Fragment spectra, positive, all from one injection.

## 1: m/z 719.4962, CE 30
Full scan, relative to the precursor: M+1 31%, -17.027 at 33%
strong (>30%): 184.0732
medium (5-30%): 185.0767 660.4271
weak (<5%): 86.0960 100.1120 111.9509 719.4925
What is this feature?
Tentative formulas, best first: C37H72N2O9P+ (78% of fragment height). RT = 3.9 min

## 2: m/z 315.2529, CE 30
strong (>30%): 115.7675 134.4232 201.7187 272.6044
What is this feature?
Best ion formula, uncertain: C18H35O4+. A better scan would help confirm this. Some main peaks are unassigned, so the spectrum may be mixed. The spectrum may be mixed. RT = 3.9 min

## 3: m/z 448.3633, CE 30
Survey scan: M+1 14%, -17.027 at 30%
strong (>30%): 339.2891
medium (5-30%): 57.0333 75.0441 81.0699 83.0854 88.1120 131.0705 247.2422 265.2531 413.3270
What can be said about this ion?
Tentatively CCCCCCCCC=CCCCCCCCC(=O)OC(CO)COCC(O)CO or a related isomer (C24H46O6, [M+NH4]+). Confidence 0.51. RT = 4.1 min.
Peaks:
  339.2891 C21H39O3+
  131.0705 C6H11O3+
  83.0854 C6H11+
  81.0699 C6H9+
  75.0441 C3H7O2+
  57.0333 C3H5O+
Ranked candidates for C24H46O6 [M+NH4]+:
  Diglyceryl monooleate, CCCCCCCCC=CCCCCCCCC(=O)OCC(O)COCC(O)CO, p=0.30
  CCCCCCCCC=CCCCCCCCC(=O)OC(CO)COCC(O)CO, p=0.07
  [2-(2,3-dihydroxypropoxy)-3-hydroxypropyl] octadec-9-enoate, CCCCCCCCC=CCCCCCCCC(=O)OCC(CO)OCC(O)CO, p=0.05
  CC(=CCCCC(=O)OCC(O)COCC(O)CO)CCCC(C)CCCC(C)C, p=0.03
  none of these, p=0.55

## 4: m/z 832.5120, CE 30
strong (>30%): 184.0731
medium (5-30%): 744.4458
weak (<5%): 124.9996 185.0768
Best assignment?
Best ion formula, uncertain: C44H76NNaO10P+. Another ion of the same compound would help confirm this. Confidence 0.60. The spectrum may be mixed. RT = 4.0 min

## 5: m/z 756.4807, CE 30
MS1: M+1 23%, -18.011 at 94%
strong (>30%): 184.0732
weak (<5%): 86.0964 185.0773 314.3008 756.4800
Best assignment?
Likely the lipid PS 34:4 (C40H70NO10P, [M+H]+). Confidence 0.79. RT = 3.8 min.
Peaks:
  756.4800 precursor
  184.0732 C5H15NO4P+
  86.0964 C5H12N+

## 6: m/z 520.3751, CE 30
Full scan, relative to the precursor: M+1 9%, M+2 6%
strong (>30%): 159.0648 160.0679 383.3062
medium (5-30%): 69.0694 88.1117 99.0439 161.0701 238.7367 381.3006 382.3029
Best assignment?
Best ion formula, uncertain: C27H52NO8+. The selected precursor is its M+2 isotope peak. RT = 4.1 min

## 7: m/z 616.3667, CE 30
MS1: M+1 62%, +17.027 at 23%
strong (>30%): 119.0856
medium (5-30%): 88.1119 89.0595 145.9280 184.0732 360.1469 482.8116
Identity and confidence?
Small ions: 119.0856 C9H11+, 89.0595 C4H9O2+, 88.1119 C5H14N+. Often a marker: 89.0595 (polyethylene glycol unit); isomers are possible. RT = 4.2 min

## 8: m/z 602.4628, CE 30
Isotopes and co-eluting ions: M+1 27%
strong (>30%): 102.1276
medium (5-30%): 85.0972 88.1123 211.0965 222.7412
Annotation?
Tentative formulas, best first: C33H64NO8+ (76% of fragment height). Under C33H64NO8+: fragment formulas: 211.0965 C11H15O4+, 102.1276 C6H16N+, 88.1123 C5H14N+. RT = 4.1 min

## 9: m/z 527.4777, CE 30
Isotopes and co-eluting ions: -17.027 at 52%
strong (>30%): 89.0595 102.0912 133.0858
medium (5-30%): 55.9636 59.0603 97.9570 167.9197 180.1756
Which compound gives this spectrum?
Small ions: 133.0858 C6H13O3+, 102.0912 C5H12NO+, 89.0595 C4H9O2+, 59.0603 C2H7N2+. Often a marker: 133.0858 (polyethylene glycol unit), 89.0595 (polyethylene glycol unit); isomers are possible. RT = 3.8 min

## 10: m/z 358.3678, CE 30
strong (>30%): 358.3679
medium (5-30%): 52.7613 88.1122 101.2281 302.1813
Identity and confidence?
Ion formula C22H48NO2+; adduct and structure open. A better scan would help confirm this. The spectrum may be mixed. RT = 3.9 min

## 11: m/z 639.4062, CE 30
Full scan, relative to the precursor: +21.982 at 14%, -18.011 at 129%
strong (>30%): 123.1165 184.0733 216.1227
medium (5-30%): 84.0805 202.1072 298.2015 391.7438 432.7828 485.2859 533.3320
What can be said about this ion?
Small ions: 123.1165 C9H15+, 84.0805 C5H10N+. RT = 3.8 min

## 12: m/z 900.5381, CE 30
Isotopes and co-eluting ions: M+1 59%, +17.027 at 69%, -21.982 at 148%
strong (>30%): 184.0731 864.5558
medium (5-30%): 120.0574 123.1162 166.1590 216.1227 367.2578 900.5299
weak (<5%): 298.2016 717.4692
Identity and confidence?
Small ions: 166.1590 C11H20N+, 123.1162 C9H15+. RT = 4.1 min

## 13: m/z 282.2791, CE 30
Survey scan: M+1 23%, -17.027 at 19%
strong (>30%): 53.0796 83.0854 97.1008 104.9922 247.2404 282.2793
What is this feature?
Ion formula C18H36NO+; adduct and structure open. RT = 4.2 min

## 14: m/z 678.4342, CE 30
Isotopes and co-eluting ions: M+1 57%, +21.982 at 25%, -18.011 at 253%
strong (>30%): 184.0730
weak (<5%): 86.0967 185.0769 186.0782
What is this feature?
A weak lead: PC 26:2;O2, C34H64NO10P, [M+H]+. Confidence 0.70. RT = 3.8 min.
Peaks:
  184.0730 C5H15NO4P+

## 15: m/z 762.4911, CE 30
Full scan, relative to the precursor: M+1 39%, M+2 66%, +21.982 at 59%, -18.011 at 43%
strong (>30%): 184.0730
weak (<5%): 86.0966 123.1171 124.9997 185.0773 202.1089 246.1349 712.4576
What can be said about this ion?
Best ion formula, uncertain: C39H73NO11P+. Another ion of the same compound would help confirm this. Confidence 0.60. RT = 4.0 min.
Peaks:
  184.0730 C5H15NO4P+

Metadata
Organism: Caenorhabditis elegans
MS platform: Thermo Orbitrap ID-X Tribrid
Study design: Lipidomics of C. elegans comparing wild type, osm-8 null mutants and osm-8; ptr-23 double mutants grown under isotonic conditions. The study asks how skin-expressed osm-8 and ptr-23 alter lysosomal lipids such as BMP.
Medium: NGM plates with OP50, 51 mM NaCl
Method: positive mode lipidomics, C18
Time: day 1 adult
Genotype: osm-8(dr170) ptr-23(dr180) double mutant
Material: whole worms (day 1 adults)
Study: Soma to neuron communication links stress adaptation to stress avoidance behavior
